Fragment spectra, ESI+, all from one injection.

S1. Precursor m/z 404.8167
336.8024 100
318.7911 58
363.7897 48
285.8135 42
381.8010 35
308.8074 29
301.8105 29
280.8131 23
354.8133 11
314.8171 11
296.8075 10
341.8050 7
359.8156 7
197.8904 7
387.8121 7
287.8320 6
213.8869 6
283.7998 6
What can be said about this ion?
Reads as inorganic or metal-containing ion. Confidence 0.80. Elutes at 11.9 min.

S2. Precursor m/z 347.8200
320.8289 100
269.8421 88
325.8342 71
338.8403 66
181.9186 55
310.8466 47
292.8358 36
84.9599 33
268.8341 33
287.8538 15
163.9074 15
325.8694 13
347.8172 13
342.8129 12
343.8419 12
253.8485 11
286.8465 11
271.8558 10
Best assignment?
Reads as inorganic or metal-containing ion. Confidence 0.80. Elutes at 12.0 min.

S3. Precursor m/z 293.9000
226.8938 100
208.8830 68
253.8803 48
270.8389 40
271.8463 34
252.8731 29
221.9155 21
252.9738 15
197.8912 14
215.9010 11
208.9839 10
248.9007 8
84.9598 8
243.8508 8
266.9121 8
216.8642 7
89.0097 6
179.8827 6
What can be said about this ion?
Reads as inorganic or metal-containing ion. Confidence 0.80. Elutes at 12.2 min.

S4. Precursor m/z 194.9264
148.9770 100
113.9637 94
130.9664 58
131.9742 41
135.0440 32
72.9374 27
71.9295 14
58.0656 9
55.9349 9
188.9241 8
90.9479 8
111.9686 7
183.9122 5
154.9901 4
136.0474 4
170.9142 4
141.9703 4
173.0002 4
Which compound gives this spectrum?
Reads as inorganic or metal-containing ion. Confidence 0.65. Elutes at 12.2 min.

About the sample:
Organism: Mus musculus
Acquired on: Q Exactive
Study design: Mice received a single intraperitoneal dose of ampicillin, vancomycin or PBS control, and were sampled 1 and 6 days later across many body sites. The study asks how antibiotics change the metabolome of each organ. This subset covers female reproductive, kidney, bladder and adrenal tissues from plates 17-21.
Run details: sex: female; material: uterus; extract: methanol-water (1:1); method: C18 reverse phase, positive ESI, Q Exactive
Title: ABX 3D Mouse Plates 17-21
